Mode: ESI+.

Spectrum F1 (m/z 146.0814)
(82.066) 6 (C5H8N+ (loss of CH2O2 + H2O)), (84.081) 100 (C5H10N+ (loss of CH2O3)), (85.084) 9, (86.062) 4, (91.055) 22, (100.077) 2, (103.055) 7, (119.050) 11, (120.082) 5, (128.048) 2, (128.071) 11 (C6H10NO2+ (loss of H2O)), (144.104) 7, (146.081) 16 (C6H12NO3+ precursor)
Call: Likely formula C6H11NO3 ([M+H]+, ion C6H12NO3+). RT 0.3 min.

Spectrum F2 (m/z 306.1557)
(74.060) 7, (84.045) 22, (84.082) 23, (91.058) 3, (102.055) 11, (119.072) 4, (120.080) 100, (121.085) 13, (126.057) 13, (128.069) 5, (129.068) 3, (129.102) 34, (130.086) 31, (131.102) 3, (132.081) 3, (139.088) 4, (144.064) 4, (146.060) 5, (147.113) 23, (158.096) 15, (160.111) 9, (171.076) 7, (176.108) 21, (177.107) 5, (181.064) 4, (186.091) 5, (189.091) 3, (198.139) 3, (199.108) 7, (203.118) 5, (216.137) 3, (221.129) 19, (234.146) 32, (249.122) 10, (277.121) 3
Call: Fragments with one fitting formula: 147.113 C6H15N2O2+, 120.080 C8H10N+, 102.055 C4H8NO2+, 84.045 C4H6NO+, 74.060 C3H8NO+. RT 0.5 min.

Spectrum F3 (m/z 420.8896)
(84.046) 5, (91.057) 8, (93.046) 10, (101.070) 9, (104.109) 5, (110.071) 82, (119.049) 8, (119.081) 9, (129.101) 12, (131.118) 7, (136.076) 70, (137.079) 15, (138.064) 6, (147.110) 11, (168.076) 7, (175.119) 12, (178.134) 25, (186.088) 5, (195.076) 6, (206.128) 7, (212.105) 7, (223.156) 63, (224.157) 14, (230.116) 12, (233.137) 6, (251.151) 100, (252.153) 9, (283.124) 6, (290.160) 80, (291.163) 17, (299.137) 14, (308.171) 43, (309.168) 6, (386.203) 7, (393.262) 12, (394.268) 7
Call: Fragments with one fitting formula: 136.076 C8H10NO+, 131.118 C6H15N2O+, 110.071 C5H8N3+. RT 3.2 min.

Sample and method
Source: Homo sapiens
Acquired on: maXis
Material: blood plasma
Title: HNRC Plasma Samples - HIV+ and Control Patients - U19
